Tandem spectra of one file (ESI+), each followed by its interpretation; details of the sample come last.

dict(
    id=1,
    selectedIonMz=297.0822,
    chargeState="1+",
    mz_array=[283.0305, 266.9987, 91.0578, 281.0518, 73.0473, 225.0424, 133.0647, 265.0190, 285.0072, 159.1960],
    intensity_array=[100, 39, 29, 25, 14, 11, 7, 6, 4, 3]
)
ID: Likely iron adduct ion: FeC10H25O4S+. Estimated probability 0.68. Elutes at 6.1 min.

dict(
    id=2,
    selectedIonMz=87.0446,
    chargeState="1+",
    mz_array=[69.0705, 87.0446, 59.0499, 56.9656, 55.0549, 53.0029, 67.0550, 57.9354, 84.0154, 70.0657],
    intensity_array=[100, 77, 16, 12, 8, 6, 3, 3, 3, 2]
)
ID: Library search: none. Formula: undetermined. Neutral losses: CO to 59.0499. Elutes at 6.1 min.

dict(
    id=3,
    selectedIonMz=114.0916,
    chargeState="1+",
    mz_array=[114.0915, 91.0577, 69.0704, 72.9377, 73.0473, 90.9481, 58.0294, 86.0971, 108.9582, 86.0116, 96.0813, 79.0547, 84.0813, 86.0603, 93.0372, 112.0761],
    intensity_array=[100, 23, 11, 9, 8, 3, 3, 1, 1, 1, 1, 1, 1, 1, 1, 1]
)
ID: C6H12NO+; most likely C6H11NO as [M+H]+. No structure assigned. Elutes at 6.2 min.

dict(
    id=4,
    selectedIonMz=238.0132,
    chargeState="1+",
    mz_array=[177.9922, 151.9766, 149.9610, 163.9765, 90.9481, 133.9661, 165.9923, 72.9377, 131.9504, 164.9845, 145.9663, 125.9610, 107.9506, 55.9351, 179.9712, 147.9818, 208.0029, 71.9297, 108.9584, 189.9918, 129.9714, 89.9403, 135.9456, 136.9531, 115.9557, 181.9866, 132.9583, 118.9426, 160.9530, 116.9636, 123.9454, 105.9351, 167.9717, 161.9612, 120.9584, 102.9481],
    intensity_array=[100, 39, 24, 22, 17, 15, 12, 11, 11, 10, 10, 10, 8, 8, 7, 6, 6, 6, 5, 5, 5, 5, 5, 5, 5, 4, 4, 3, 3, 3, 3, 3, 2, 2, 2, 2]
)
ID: Reads as inorganic or metal-containing ion. Estimated probability 0.80. Elutes at 6.2 min.

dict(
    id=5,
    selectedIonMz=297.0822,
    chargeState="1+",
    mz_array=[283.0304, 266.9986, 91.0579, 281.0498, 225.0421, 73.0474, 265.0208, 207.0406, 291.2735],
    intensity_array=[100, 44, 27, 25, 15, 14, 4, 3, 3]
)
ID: Likely iron adduct ion: FeC10H25O4S+. Estimated probability 0.68. Elutes at 6.2 min.

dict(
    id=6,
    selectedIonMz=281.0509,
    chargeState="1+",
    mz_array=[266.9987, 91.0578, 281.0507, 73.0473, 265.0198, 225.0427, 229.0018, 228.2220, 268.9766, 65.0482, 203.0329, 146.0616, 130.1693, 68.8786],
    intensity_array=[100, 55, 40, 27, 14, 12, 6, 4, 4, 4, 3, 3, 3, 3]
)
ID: Reads as siloxane background ion. Estimated probability 0.95. Elutes at 6.2 min.

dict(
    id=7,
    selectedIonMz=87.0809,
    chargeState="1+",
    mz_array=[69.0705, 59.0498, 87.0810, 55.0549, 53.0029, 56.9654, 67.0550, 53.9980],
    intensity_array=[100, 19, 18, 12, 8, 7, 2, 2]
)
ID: C5H11O+; most likely C5H10O as [M+H]+. No structure assigned. Estimated probability 0.89. Elutes at 6.2 min.
Fragment ions: 87.0810 precursor | 69.0705 C5H9+ loss of H2O | 59.0498 C3H7O+ loss of C2H4 | 55.0549 C4H7+ loss of CH4O
Ranked candidates for C5H10O [M+H]+: Pentanal, CCCCC=O: 0.28 | Cyclopentanol, OC1CCCC1: 0.06 | 1-Penten-3-ol, C=CC(O)CC: 0.05 | Tetrahydropyran, C1CCOCC1: 0.05 | not listed: 0.56

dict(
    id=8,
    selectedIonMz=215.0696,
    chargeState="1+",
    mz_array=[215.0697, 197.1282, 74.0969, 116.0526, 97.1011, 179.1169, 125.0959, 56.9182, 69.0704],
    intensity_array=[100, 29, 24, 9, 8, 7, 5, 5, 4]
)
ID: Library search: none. Formula: undetermined. By mass alone: 74.0969 C4H12N+, 69.0704 C5H9+. Elutes at 6.2 min.

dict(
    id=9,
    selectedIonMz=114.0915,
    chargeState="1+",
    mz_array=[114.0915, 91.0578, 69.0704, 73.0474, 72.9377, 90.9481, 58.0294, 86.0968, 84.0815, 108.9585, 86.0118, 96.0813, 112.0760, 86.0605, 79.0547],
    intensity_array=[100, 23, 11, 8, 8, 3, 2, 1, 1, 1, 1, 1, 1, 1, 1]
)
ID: C6H12NO+; most likely C6H11NO as [M+H]+. No structure assigned. Elutes at 6.3 min.

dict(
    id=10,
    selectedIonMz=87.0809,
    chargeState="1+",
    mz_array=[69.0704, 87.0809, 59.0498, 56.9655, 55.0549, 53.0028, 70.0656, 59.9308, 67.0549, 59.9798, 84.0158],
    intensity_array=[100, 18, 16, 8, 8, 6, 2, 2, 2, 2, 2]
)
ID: C5H11O+; most likely C5H10O as [M+H]+. No structure assigned. Estimated probability 0.89. Elutes at 6.3 min.
Fragment ions: 87.0809 precursor | 69.0704 C5H9+ loss of H2O | 59.0498 C3H7O+ loss of C2H4 | 55.0549 C4H7+ loss of CH4O
Ranked candidates for C5H10O [M+H]+: Pentanal, CCCCC=O: 0.28 | Cyclopentanol, OC1CCCC1: 0.06 | 1-Penten-3-ol, C=CC(O)CC: 0.05 | Tetrahydropyran, C1CCOCC1: 0.05 | not listed: 0.56

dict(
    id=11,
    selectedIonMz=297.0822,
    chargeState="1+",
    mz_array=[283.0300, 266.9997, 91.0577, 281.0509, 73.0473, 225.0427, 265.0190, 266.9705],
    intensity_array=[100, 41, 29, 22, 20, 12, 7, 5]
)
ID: Likely iron adduct ion: FeC10H25O4S+. Estimated probability 0.68. Elutes at 6.3 min.

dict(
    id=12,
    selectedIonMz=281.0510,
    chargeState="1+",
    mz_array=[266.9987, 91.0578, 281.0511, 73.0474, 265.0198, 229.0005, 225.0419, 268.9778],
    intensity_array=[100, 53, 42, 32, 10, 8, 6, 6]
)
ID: Reads as siloxane background ion. Estimated probability 0.95. Elutes at 6.3 min.

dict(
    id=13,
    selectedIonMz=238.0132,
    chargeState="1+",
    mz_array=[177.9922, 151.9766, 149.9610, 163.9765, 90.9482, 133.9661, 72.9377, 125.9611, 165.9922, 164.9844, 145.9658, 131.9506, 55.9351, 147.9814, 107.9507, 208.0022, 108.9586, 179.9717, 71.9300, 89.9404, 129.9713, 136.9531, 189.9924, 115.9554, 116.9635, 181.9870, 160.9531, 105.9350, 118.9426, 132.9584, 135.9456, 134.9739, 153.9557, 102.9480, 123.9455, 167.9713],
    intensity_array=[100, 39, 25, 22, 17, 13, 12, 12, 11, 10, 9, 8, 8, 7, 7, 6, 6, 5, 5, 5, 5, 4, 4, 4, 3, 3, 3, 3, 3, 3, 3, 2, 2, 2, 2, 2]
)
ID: Reads as inorganic or metal-containing ion. Estimated probability 0.80. Elutes at 6.3 min.

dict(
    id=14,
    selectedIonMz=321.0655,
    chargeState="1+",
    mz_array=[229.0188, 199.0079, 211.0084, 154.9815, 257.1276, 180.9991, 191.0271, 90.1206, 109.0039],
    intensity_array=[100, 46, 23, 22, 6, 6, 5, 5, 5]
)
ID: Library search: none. Tentative formulas, best first: C13H13N4O4S+ (score 0.08, explains 75%). Elutes at 6.3 min.

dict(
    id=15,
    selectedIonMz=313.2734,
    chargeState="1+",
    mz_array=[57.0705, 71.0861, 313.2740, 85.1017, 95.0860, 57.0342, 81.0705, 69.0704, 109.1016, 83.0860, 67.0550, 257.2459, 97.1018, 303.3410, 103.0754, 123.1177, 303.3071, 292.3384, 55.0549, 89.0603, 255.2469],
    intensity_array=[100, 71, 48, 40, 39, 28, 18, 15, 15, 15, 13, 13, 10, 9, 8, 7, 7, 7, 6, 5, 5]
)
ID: Probably MG 16:0, C19H38O4, as [M+H-H2O]+. Estimated probability 0.84. Elutes at 6.3 min.
Fragment ions: 313.2740 precursor | 123.1177 C9H15+ | 109.1016 C8H13+ | 103.0754 C5H11O2+ | 97.1018 C7H13+ | 95.0860 C7H11+ | 85.1017 C6H13+ | 83.0860 C6H11+ | 81.0705 C6H9+ | 71.0861 C5H11+ | 69.0704 C5H9+ | 67.0550 C5H7+ | 57.0705 C4H9+ | 57.0342 C3H5O+ | 55.0549 C4H7+

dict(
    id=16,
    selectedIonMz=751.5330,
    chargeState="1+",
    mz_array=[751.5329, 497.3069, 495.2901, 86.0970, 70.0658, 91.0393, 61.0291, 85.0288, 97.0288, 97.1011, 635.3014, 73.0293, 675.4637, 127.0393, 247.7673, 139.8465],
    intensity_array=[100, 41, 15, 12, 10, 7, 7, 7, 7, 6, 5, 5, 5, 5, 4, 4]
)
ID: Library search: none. Formula: undetermined. By mass alone: 127.0393 C6H7O3+, 97.1011 C7H13+, 97.0288 C5H5O2+, 91.0393 C3H7O3+, 86.0970 C5H12N+, 85.0288 C4H5O2+. Possible markers: 86.0970 (leucine or isoleucine immonium). Elutes at 6.4 min.

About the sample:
Species: Synechococcus elongatus
Acquired on: Q Exactive HF
Preparation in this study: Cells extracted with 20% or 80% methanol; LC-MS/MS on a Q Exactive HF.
Genotype: cutA deletion
Strain: PCC 7942
Extract: 20% methanol
Dataset: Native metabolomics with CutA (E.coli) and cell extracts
